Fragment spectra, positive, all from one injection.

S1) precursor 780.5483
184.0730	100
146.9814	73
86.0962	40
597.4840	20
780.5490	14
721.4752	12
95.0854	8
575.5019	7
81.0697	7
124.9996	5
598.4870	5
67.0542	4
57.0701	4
A weak lead: PC 36:5, C44H78NO8P, [M+H]+. (p = 0.67). RT = 514 s.
Peak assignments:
780.5490 precursor
597.4840 C32H70O7P+
575.5019 C37H67O4+
184.0730 C5H15NO4P+
124.9996 C2H6O4P+
95.0854 C7H11+
86.0962 C5H12N+
81.0697 C6H9+
67.0542 C5H7+
57.0701 C4H9+

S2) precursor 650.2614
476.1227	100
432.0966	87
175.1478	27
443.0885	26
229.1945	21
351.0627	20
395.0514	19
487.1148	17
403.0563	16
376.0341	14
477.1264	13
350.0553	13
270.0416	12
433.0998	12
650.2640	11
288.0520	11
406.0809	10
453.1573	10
No confident formula. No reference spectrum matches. RT = 512 s

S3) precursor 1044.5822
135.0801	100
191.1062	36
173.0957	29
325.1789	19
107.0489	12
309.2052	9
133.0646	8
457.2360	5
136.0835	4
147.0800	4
C63H82NO12+; most likely C63H78O12 as [M+NH4]+. No structure assigned. (p = 0.77). RT = 515 s.
Peak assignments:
457.2360 C30H33O4+
325.1789 C21H25O3+
309.2052 C18H29O4+
191.1062 C12H15O2+
173.0957 C12H13O+
147.0800 C10H11O+
135.0801 C9H11O+
133.0646 C9H9O+
107.0489 C7H7O+

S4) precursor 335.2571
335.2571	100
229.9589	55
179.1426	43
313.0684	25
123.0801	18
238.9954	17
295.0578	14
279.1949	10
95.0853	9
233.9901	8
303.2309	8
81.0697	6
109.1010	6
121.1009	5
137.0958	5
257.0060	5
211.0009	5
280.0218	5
Best ion formula, uncertain: C21H35O3+. This ion alone may not settle the call. RT = 515 s

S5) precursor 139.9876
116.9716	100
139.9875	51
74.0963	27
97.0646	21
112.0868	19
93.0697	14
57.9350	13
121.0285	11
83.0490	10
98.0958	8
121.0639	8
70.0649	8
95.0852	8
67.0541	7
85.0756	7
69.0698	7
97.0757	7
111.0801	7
No confident formula. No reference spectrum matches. RT = 510 s

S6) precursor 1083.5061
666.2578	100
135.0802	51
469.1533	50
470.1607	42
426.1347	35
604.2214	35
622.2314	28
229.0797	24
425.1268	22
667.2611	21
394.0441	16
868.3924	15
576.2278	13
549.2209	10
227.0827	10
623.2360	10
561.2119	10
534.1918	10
Low-mass fragments fit 135.0802 C9H11O+. No confident formula. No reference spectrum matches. RT = 507 s

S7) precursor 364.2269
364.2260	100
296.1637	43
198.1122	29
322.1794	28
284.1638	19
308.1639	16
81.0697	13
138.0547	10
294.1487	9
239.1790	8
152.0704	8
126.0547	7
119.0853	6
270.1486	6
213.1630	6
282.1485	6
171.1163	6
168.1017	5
Best ion formula, uncertain: C24H30NO2+. This ion alone may not settle the call. (p = 0.70). RT = 506 s.
Peak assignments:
364.2260 precursor
322.1794 C21H24NO2+ (C3H6 lost)
308.1639 C20H22NO2+ (C4H8 lost)
296.1637 C19H22NO2+ (C5H8 lost)
294.1487 C19H20NO2+ (C5H10 lost)
284.1638 C18H22NO2+ (C6H8 lost)
282.1485 C18H20NO2+ (C6H10 lost)
270.1486 C17H20NO2+ (C7H10 lost)
239.1790 C18H23+
213.1630 C16H21+
171.1163 C13H15+
168.1017 C9H14NO2+
152.0704 C8H10NO2+
138.0547 C7H8NO2+
126.0547 C6H8NO2+
119.0853 C9H11+
81.0697 C6H9+

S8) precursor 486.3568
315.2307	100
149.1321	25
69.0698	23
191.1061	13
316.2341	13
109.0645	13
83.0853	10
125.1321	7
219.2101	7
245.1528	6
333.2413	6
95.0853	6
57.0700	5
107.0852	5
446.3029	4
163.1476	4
Best ion formula, uncertain: C30H48NO4+. This ion alone may not settle the call. (p = 0.75). RT = 511 s.
Peak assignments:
333.2413 C21H33O3+
315.2307 C21H31O2+
245.1528 C16H21O2+
219.2101 C16H27+
191.1061 C12H15O2+
163.1476 C12H19+
149.1321 C11H17+
125.1321 C9H17+
109.0645 C7H9O+
107.0852 C8H11+
95.0853 C7H11+
83.0853 C6H11+
69.0698 C5H9+
57.0700 C4H9+

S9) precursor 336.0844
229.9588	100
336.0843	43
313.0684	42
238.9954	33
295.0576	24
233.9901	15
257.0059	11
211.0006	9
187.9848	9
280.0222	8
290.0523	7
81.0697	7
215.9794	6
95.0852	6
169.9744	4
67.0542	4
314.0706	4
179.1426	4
Low-mass fragments fit 95.0852 C7H11+, 81.0697 C6H9+. No confident formula. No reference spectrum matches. RT = 510 s

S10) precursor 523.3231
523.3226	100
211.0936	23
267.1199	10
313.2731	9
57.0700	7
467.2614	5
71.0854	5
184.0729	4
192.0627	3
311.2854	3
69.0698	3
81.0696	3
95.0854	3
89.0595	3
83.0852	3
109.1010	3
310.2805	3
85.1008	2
Best ion formula, uncertain: C27H48NaO8+. (p = 0.63). RT = 516 s.
Peak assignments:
523.3226 precursor
467.2614 C23H40NaO8+ (C4H8 lost)
313.2731 C19H37O3+
267.1199 C12H20NaO5+
211.0936 C9H16NaO4+
184.0729 C9H12O4+•
109.1010 C8H13+
95.0854 C7H11+
85.1008 C6H13+
83.0852 C6H11+
81.0696 C6H9+
71.0854 C5H11+
69.0698 C5H9+
57.0700 C4H9+

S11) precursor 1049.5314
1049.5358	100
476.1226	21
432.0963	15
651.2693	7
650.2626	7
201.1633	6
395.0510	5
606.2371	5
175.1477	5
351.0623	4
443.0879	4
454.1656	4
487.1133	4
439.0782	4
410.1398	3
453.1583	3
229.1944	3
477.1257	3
C63H78NaO12+; most likely C63H78O12 as [M+Na]+. No structure assigned. This ion alone may not settle the call. (p = 0.70). RT = 515 s.
Peak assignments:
1049.5358 precursor
651.2693 C41H40NaO6+
487.1133 C29H20NaO6+
443.0879 C27H16NaO5+
439.0782 C24H16NaO7+
432.0963 C26H17NaO5+•
395.0510 C22H12NaO6+
351.0623 C21H12NaO4+
229.1944 C17H25+
201.1633 C15H21+
175.1477 C13H19+

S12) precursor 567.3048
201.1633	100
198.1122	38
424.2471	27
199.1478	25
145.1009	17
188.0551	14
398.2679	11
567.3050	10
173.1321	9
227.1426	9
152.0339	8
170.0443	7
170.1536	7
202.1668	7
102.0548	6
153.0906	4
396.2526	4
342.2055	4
Best ion formula, uncertain: C32H43N2O7+. (p = 0.58). RT = 506 s.
Peak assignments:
567.3050 precursor
424.2471 C26H34NO4+
398.2679 C25H36NO3+
396.2526 C25H34NO3+
342.2055 C21H28NO3+
227.1426 C16H19O+
201.1633 C15H21+
199.1478 C15H19+
198.1122 C10H16NO3+
188.0551 C7H10NO5+
173.1321 C13H17+
170.1536 C10H20NO+
170.0443 C7H8NO4+
153.0906 C9H13O2+
152.0339 C7H6NO3+
145.1009 C11H13+
102.0548 C4H8NO2+

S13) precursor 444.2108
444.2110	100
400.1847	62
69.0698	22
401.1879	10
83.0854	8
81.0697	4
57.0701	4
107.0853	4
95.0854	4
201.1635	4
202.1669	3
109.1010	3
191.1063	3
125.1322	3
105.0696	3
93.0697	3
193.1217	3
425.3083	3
Low-mass fragments fit 107.0853 C8H11+, 95.0854 C7H11+, 83.0854 C6H11+, 81.0697 C6H9+, 69.0698 C5H9+, 57.0701 C4H9+. No confident formula. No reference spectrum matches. RT = 506 s

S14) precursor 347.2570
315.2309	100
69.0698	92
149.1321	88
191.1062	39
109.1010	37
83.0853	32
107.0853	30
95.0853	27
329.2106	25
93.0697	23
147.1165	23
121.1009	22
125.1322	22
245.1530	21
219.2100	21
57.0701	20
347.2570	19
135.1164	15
C22H35O3+; most likely C22H34O3 as [M+H]+. No structure assigned. (p = 0.82). RT = 512 s.
Structure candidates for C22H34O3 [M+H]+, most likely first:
Volemolide, COC12CCC3(C)C(CCC3C(C)C=CC(C)C(C)C)C1=CC(=O)O2, p=0.43
COC(=O)C1=CC(=O)CCC2(C)C1CCC2C(C)C=CC(C)C(C)C, p=0.06
Demethylincisterol A5, CC(=CC(C)C1CCC2C3=CC(=O)OC3(O)CCC21C)C(C)C(C)C, p=0.04
not listed, p=0.47
Peak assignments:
347.2570 precursor
315.2309 C21H31O2+ (CH4O lost)
245.1530 C16H21O2+
219.2100 C16H27+
191.1062 C12H15O2+
149.1321 C11H17+
147.1165 C11H15+
135.1164 C10H15+
125.1322 C9H17+
121.1009 C9H13+
109.1010 C8H13+
107.0853 C8H11+
95.0853 C7H11+
93.0697 C7H9+
83.0853 C6H11+
69.0698 C5H9+
57.0701 C4H9+

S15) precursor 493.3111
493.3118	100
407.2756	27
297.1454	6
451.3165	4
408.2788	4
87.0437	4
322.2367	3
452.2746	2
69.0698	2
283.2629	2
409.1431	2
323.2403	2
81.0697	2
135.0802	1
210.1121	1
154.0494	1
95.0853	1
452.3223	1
Low-mass fragments fit 87.0437 C4H7O2+, 81.0697 C6H9+, 69.0698 C5H9+. No confident formula. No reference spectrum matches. RT = 513 s

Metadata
Species: Alternaria
Instrument: Q Exactive
This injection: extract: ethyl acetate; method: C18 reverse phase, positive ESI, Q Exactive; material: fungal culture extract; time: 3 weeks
Project: Chemical and Genetic Fungal Diversity
Accession: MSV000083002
